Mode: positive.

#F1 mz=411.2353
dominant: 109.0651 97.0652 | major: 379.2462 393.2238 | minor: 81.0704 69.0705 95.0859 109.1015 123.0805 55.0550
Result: Small ions: 109.1015 C8H13+, 109.0651 C7H9O+, 97.0652 C6H9O+, 95.0859 C7H11+, 81.0704 C6H9+, 69.0705 C5H9+, 55.0550 C4H7+. Candidate ion formulas, none certain: C17H35N2O9+ 0.11. The spectrum may be mixed. RT 373 s. Collision energy 40.

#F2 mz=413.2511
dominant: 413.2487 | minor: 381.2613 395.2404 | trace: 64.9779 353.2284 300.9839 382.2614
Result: Precursor loses H2O to 395.2404. Candidate ion formulas, none certain: C20H38NaO7+ 0.57; C26H37O2S+ 0.12. The first would be C20H38O7 as [M+Na]+. RT 371 s. Collision energy 40.

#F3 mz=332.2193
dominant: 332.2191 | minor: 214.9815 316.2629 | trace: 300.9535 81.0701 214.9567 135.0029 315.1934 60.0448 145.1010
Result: The ion is C18H31NNaO3+. This ion alone may not settle the call. RT 374 s. Collision energy 40.

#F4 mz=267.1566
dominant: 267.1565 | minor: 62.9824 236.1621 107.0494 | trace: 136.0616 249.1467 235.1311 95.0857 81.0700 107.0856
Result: Ion C13H24NaO4+, likely [M+Na]+ of C13H24O4; structure open. This ion alone may not settle the call. (p = 0.92). RT 374 s. Collision energy 40.
Peak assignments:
81.0700 C6H9+
95.0857 C7H11+
107.0494 C7H7O+
107.0856 C8H11+
235.1311 C12H20NaO3+ loss of CH4O
249.1467 C13H22NaO3+ loss of H2O
267.1565 C13H24NaO4+ precursor

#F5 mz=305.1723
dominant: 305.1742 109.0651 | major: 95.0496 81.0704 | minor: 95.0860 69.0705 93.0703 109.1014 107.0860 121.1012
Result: Ion C16H26NaO4+, likely [M+Na]+ of C16H26O4; structure open. (p = 0.77) The spectrum may be mixed. RT 374 s. Collision energy 40.
Peak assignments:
69.0705 C5H9+
81.0704 C6H9+
93.0703 C7H9+
95.0496 C6H7O+
95.0860 C7H11+
107.0860 C8H11+
109.0651 C7H9O+
109.1014 C8H13+
121.1012 C9H13+
305.1742 C16H26NaO4+ precursor

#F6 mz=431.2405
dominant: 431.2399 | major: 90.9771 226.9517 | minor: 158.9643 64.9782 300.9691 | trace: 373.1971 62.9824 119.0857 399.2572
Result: Small ions: 119.0857 C9H11+. The spectrum may be mixed. RT 374 s. Collision energy 40.

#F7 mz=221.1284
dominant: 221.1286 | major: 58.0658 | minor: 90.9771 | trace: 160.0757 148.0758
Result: [M+H]+ of C12H16N2O2; best candidate, uncertain: O=c1cccc2n1CC1CC2CN(CO)C1. (p = 0.52). RT 375 s. Collision energy 40.
Peak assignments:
58.0658 C3H8N+
148.0758 C9H10NO+ loss of C3H7NO
160.0757 C10H10NO+ loss of C2H7NO
221.1286 C12H17N2O2+ precursor
Chance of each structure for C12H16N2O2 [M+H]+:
O=c1cccc2n1CC1CC2CN(CO)C1: 0.52
CN1CC2CC(C1)C(O)n1c2cccc1=O: 0.06
none of these: 0.42

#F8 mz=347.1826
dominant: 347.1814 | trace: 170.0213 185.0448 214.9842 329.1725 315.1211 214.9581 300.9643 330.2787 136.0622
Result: Precursor loses H2O to 329.1725. Small ions: 136.0622 C5H6N5+. Possible markers: 136.0622 (protonated adenine). RT 375 s. Collision energy 40.

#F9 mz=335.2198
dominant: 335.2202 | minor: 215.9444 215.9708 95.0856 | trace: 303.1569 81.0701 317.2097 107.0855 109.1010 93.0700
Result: Precursor loses H2O to 317.2097. Small ions: 109.1010 C8H13+, 107.0855 C8H11+, 95.0856 C7H11+, 93.0700 C7H9+, 81.0701 C6H9+. RT 374 s. Collision energy 40.

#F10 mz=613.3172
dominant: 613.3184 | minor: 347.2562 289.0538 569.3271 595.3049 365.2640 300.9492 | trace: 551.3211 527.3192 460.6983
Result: Precursor loses CO2 to 569.3271, C3H2O3 to 527.3192. RT 375 s. Collision energy 40.

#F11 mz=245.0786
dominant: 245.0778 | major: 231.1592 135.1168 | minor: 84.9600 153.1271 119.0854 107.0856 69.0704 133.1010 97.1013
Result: Ion formula probably C12H14NaO4+. Possibly formed in the source. (p = 0.58) The spectrum may be mixed. RT 373 s. Collision energy 40.
Peak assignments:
69.0704 C5H9+
107.0856 C8H11+
119.0854 C9H11+
133.1010 C10H13+
245.0778 C12H14NaO4+ precursor

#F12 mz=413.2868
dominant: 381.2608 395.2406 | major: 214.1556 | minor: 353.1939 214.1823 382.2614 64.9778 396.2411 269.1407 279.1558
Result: Precursor loses CH4O to 381.2608. The spectrum may be mixed. RT 374 s. Collision energy 40.

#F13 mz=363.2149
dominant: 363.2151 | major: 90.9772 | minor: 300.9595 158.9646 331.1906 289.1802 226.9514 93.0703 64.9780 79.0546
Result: Ion formula probably C19H32NaO5+. This ion alone may not settle the call. The spectrum may be mixed. RT 372 s. Collision energy 40.

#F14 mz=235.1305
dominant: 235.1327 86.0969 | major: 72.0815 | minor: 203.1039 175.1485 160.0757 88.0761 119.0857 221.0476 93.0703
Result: Precursor loses CH4O to 203.1039. Small ions: 93.0703 C7H9+, 88.0761 C4H10NO+, 86.0969 C5H12N+, 72.0815 C4H10N+. Possible markers: 86.0969 (leucine or isoleucine immonium). RT 372 s. Collision energy 40.

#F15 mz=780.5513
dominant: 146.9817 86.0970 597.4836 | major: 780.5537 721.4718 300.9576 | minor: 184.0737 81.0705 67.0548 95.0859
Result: Ion C42H80NNaO8P+, likely [M+Na]+ of C42H80NO8P; structure open. Class: Glycerophospholipids. (p = 0.87). RT 373 s. Collision energy 40.
Peak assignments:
67.0548 C5H7+
81.0705 C6H9+
86.0970 C5H12N+
95.0859 C7H11+
146.9817 C2H5NaO4P+
780.5537 C42H80NNaO8P+ precursor

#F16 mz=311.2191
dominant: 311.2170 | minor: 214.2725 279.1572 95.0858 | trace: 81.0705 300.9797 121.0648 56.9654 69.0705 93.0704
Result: Small ions: 95.0858 C7H11+, 93.0704 C7H9+, 81.0705 C6H9+, 69.0705 C5H9+. The spectrum may be mixed. RT 375 s. Collision energy 40.

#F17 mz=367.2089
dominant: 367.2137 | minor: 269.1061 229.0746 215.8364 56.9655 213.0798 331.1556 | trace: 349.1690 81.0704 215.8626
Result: Small ions: 81.0704 C6H9+. The spectrum may be mixed. RT 375 s. Collision energy 40.

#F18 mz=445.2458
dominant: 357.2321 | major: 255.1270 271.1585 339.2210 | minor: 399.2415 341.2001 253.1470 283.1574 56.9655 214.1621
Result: Precursor loses CH2O2 to 399.2415. Candidate ion formulas, none certain: C22H38ClN2O5+ 0.37. RT 374 s. Collision energy 40.

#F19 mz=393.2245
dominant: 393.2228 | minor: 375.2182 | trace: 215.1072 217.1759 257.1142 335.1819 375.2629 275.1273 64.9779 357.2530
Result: No annotation. RT 375 s. Collision energy 40.

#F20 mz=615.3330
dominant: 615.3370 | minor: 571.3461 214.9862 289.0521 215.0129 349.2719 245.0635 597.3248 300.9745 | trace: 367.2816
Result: Precursor loses H2O to 597.3248, CO2 to 571.3461. RT 375 s. Collision energy 40.

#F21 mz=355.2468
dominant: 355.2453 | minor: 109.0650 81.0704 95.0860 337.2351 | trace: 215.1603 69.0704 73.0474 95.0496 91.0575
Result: Ion C18H36NaO5+, likely [M+Na]+ of C18H36O5; structure open. (p = 0.73) The spectrum may be mixed. RT 375 s. Collision energy 40.
Peak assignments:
69.0704 C5H9+
81.0704 C6H9+
95.0496 C6H7O+
95.0860 C7H11+
109.0650 C7H9O+
337.2351 C18H34NaO4+ loss of H2O
355.2453 C18H36NaO5+ precursor

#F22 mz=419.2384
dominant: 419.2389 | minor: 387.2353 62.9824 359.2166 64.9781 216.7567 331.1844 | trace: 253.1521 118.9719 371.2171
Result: No annotation. RT 374 s. Collision energy 40.

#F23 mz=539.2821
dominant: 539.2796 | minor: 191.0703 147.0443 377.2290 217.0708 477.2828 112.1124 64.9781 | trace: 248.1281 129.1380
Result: Precursor loses C6H10O5 to 377.2290. Small ions: 112.1124 C7H14N+. RT 373 s. Collision energy 40.

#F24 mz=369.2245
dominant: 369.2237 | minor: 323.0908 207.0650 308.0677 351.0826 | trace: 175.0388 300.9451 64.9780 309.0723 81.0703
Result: Ion formula probably C18H34NaO6+. This ion alone may not settle the call. RT 375 s. Collision energy 40.

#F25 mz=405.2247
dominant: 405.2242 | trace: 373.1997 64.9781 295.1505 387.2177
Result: The ion is C21H34NaO6+. This scan alone may not settle the call. RT 372 s. Collision energy 40.

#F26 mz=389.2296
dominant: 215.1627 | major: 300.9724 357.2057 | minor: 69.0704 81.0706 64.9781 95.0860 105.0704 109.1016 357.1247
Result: Small ions: 109.1016 C8H13+, 105.0704 C8H9+, 95.0860 C7H11+, 81.0706 C6H9+, 69.0704 C5H9+. RT 375 s. Collision energy 40.

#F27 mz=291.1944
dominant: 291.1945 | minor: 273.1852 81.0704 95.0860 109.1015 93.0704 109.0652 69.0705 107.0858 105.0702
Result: Precursor loses H2O to 273.1852. Candidate ion formulas, none certain: C18H27O3+ 0.91. Assuming C18H27O3+: main product ions: 273.1852 C18H25O2+, 109.1015 C8H13+, 109.0652 C7H9O+, 107.0858 C8H11+, 105.0702 C8H9+, 95.0860 C7H11+, 93.0704 C7H9+, 81.0704 C6H9+, 69.0705 C5H9+. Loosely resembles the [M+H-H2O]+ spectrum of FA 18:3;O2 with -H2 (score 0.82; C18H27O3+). The spectrum may be mixed. RT 376 s. Collision energy 40.

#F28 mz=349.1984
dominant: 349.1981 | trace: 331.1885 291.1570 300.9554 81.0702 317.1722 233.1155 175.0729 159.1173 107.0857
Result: Ion formula probably C18H30NaO5+. (p = 0.74). RT 374 s. Collision energy 40.
Peak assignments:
81.0702 C6H9+
107.0857 C8H11+
159.1173 C12H15+
175.0729 C9H12NaO2+
233.1155 C12H18NaO3+
291.1570 C15H24NaO4+ loss of C3H6O
317.1722 C17H26NaO4+ loss of CH4O
331.1885 C18H28NaO4+ loss of H2O
349.1981 C18H30NaO5+ precursor

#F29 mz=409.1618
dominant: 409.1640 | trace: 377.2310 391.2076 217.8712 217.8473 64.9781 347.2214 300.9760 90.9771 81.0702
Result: Ion formula probably C22H26NaO6+. This scan alone may not settle the call. The spectrum may be mixed. RT 375 s. Collision energy 40.

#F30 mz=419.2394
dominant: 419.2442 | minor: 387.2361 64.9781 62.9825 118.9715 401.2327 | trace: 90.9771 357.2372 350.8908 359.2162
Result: No annotation. The spectrum may be mixed. RT 372 s. Collision energy 40.

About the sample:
Organism or sample type: Triticum aestivum
Acquired on: Thermo Q Exactive HF-X Orbitrap
Material: grain
Strain: Zhengmai 7698
Extract: 80% methanol
Method: positive polarity, C18
Sample: cultivar: ZM7698; sample source: wheat grains
Study: Comparative untargeted metabolomics analysis the wheat grains in cultivars zhengmai 7698 and zhoumai 22
